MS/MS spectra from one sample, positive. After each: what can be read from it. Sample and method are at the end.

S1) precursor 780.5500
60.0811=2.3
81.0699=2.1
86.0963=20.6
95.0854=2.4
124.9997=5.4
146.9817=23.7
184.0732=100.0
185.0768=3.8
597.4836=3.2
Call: Tentatively the lipid PC 36:5 (C44H78NO8P, [M+H]+). tR 346 s.
Peaks:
  184.0732 C5H15NO4P+
  124.9997 C2H6O4P+
  86.0963 C5H12N+

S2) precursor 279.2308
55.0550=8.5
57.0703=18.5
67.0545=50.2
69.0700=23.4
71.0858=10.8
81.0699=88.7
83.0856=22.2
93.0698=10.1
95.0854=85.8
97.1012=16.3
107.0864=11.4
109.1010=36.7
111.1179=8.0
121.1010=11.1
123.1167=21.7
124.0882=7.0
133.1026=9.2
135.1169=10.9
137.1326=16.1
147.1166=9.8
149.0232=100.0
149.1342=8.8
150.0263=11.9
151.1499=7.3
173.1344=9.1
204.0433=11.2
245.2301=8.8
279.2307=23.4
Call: The ion is C18H31O2+. Class: Fatty Acyls. tR 347 s.
Peaks:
  279.2307 C18H31O2+ (precursor)
  147.1166 C11H15+ (C7H16O2 lost)
  137.1326 C10H17+ (C8H14O2 lost)
  135.1169 C10H15+ (C8H16O2 lost)
  123.1167 C9H15+ (C9H16O2 lost)
  121.1010 C9H13+ (C9H18O2 lost)
  109.1010 C8H13+ (C10H18O2 lost)
  107.0864 C8H11+ (C10H20O2 lost)
  97.1012 C7H13+ (C11H18O2 lost)
  95.0854 C7H11+ (C11H20O2 lost)
  93.0698 C7H9+ (C11H22O2 lost)
  83.0856 C6H11+ (C12H20O2 lost)
  81.0699 C6H9+ (C12H22O2 lost)
  71.0858 C5H11+
  69.0700 C5H9+
  67.0545 C5H7+
  57.0703 C4H9+
  55.0550 C4H7+

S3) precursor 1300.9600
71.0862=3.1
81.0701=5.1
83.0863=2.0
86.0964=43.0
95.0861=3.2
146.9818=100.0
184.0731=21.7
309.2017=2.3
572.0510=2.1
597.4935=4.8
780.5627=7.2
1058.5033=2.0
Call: Small ions: 86.0964 C5H12N+, 81.0701 C6H9+. tR 347 s.

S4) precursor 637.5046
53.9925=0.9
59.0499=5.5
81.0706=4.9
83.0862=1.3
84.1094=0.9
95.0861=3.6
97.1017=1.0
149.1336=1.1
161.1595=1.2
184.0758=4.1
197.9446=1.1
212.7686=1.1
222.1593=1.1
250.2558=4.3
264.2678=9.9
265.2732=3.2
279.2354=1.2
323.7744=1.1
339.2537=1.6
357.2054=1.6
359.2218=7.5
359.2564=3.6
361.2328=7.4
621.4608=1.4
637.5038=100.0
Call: Small ions: 97.1017 C7H13+, 95.0861 C7H11+, 83.0862 C6H11+, 81.0706 C6H9+, 59.0499 C3H7O+. tR 348 s.

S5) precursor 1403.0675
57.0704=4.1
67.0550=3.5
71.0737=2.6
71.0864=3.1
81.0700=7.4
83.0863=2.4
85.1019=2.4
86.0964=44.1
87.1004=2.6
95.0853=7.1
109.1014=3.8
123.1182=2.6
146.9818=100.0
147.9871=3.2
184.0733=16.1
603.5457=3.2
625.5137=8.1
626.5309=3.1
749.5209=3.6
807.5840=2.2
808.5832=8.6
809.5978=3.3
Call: Small ions: 95.0853 C7H11+, 86.0964 C5H12N+, 81.0700 C6H9+. tR 348 s.

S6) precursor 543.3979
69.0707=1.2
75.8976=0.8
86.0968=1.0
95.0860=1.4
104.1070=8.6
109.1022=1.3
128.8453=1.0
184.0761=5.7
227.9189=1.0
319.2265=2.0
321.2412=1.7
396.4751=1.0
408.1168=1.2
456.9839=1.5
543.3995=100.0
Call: Small ions: 109.1022 C8H13+, 104.1070 C5H14NO+, 95.0860 C7H11+, 86.0968 C5H12N+, 69.0707 C5H9+. Often a marker: 104.1070 (choline); isomers are possible. tR 348 s.

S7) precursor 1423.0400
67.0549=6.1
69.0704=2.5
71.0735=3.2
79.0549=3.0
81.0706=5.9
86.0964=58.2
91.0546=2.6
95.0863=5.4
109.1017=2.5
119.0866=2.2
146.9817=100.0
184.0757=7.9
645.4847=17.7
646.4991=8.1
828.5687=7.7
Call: Small ions: 95.0863 C7H11+, 86.0964 C5H12N+, 81.0706 C6H9+, 67.0549 C5H7+. tR 348 s.

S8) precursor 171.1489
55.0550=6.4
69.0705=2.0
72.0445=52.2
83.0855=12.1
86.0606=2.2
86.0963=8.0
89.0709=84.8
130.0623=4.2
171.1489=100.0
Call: Ion C9H19N2O+, likely [M+H]+ of C9H18N2O; structure open. tR 349 s.
Candidates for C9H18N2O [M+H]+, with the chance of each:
  3-Cyclohexyl-1,1-dimethylurea, CN(C)C(=O)NC1CCCCC1 (0.27)
  not listed (0.73)
Peaks:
  171.1489 C9H19N2O+ (precursor)
  89.0709 C3H9N2O+ (C6H10 lost)
  86.0963 C5H12N+ (C4H7NO lost)
  83.0855 C6H11+ (C3H8N2O lost)
  72.0445 C3H6NO+ (C6H13N lost)
  55.0550 C4H7+ (C5H12N2O lost)

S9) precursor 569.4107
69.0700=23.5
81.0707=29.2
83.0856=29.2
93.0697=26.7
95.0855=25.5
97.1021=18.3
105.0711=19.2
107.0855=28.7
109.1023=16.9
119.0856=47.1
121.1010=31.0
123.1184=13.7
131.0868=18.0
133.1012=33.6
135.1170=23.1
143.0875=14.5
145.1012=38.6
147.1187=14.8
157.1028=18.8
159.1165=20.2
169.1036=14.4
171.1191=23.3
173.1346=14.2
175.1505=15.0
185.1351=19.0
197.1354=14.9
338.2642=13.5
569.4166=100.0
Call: Small ions: 159.1165 C12H15+, 145.1012 C11H13+, 135.1170 C10H15+, 133.1012 C10H13+, 121.1010 C9H13+, 119.0856 C9H11+, 107.0855 C8H11+, 97.1021 C7H13+, 95.0855 C7H11+, 93.0697 C7H9+, 83.0856 C6H11+, 81.0707 C6H9+, 69.0700 C5H9+. tR 349 s.

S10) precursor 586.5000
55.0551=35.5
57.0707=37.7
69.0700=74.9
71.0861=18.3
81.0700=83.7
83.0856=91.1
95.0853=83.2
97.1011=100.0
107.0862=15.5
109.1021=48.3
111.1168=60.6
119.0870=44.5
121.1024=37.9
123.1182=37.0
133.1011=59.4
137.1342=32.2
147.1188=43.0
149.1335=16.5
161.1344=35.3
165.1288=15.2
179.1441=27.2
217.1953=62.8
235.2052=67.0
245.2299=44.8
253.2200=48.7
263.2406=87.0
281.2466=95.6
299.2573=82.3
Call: Best ion formula, uncertain: C34H68NO6+. tR 350 s.
Peaks:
  299.2573 C18H35O3+
  281.2466 C18H33O2+
  235.2052 C16H27O+
  217.1953 C16H25+
  179.1441 C12H19O+
  149.1335 C11H17+
  133.1011 C10H13+
  111.1168 C8H15+
  109.1021 C8H13+
  107.0862 C8H11+
  97.1011 C7H13+
  95.0853 C7H11+
  83.0856 C6H11+
  81.0700 C6H9+
  71.0861 C5H11+
  69.0700 C5H9+
  57.0707 C4H9+
  55.0551 C4H7+

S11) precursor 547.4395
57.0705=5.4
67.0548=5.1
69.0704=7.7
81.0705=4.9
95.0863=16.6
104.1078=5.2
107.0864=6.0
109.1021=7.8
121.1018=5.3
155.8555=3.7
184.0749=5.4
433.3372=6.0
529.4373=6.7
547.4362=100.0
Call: Small ions: 121.1018 C9H13+, 109.1021 C8H13+, 107.0864 C8H11+, 104.1078 C5H14NO+, 95.0863 C7H11+, 81.0705 C6H9+, 69.0704 C5H9+, 67.0548 C5H7+, 57.0705 C4H9+. Often a marker: 104.1078 (choline); isomers are possible. tR 350 s.

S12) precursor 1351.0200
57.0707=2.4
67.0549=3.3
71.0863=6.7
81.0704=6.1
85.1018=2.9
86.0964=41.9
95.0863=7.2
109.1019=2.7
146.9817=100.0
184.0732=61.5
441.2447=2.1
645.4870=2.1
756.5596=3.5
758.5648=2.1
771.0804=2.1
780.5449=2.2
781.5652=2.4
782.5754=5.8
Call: Small ions: 95.0863 C7H11+, 86.0964 C5H12N+, 81.0704 C6H9+, 71.0863 C5H11+. tR 350 s.

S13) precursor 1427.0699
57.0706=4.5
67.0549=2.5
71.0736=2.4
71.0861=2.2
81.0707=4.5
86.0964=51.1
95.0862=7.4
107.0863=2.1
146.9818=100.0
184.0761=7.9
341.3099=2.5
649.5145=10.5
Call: Small ions: 95.0862 C7H11+, 86.0964 C5H12N+. tR 351 s.

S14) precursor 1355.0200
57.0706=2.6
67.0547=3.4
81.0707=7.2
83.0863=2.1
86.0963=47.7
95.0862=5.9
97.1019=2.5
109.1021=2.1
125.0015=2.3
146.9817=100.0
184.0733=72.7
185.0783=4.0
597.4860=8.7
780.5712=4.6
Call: Small ions: 95.0862 C7H11+, 86.0963 C5H12N+, 81.0707 C6H9+. tR 351 s.

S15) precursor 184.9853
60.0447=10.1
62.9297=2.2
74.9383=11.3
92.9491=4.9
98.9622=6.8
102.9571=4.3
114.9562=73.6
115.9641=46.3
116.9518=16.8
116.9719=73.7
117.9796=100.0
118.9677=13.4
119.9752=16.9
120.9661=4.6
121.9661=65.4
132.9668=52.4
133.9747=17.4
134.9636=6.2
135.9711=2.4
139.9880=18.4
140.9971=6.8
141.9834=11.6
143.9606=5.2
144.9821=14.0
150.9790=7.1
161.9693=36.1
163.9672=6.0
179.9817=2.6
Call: Likely inorganic or metal-containing ion. tR 351 s.

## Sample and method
Sample origin: Homo sapiens
Mass spectrometer: Q Exactive
Preparation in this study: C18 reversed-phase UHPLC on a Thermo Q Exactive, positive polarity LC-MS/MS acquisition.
Material: blood plasma
Method: C18 RP-UHPLC, positive mode, Q Exactive
Project: ONR HumanStudy
